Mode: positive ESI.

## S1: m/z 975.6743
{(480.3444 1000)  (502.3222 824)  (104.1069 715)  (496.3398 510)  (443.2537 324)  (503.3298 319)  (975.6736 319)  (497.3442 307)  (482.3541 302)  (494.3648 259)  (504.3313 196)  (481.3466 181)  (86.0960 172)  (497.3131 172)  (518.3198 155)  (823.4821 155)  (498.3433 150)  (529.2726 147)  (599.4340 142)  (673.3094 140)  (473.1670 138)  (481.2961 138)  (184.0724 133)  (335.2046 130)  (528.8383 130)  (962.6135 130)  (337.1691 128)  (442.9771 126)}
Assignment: Fragments with one fitting formula: 104.1069 C5H14NO+, 86.0960 C5H12N+. Commonly read as 104.1069 (choline), though other structures fit. Eluted at 7.0 min.

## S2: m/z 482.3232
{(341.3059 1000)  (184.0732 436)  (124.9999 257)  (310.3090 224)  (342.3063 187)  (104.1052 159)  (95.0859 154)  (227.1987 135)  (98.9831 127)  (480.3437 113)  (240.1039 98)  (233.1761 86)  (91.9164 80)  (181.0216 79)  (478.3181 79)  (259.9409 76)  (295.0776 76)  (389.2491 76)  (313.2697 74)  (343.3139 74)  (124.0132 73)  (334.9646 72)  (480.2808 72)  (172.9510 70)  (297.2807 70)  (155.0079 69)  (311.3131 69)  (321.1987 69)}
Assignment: Neutral losses: C2H8NO4P to 341.3059. Best ion formula, uncertain: C23H49NO7P+. This ion alone may not settle the call. Confidence 0.60. Eluted at 7.4 min.

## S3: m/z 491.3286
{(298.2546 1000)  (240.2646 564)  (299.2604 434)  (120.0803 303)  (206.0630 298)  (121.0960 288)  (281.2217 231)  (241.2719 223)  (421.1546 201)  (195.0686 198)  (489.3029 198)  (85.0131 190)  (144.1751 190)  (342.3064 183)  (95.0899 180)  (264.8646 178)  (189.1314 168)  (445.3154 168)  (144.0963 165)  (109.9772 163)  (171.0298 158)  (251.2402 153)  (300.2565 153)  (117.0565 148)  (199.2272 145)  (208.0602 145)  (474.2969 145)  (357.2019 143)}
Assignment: Fragments with one fitting formula: 144.1751 C9H22N+, 120.0803 C8H10N+. Commonly read as 120.0803 (phenylalanine immonium), though other structures fit. Eluted at 9.6 min.

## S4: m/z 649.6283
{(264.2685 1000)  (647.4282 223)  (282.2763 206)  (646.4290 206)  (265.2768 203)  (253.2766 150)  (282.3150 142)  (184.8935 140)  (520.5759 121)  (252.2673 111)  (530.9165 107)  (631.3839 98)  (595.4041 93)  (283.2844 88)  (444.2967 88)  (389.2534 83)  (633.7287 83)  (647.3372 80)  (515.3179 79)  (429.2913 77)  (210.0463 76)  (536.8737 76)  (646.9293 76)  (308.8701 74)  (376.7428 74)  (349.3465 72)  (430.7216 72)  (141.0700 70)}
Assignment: Fragments with one fitting formula: 141.0700 C11H9+. Eluted at 10.3 min.

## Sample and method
Sample origin: Mus musculus
Mass spectrometer: maXis
Sample: health: healthy; extract: ethanol-water (9:1); genotype: specific pathogen free; sex: female; method: extraction ethanol-water (9:1); C18 positive ESI
Project: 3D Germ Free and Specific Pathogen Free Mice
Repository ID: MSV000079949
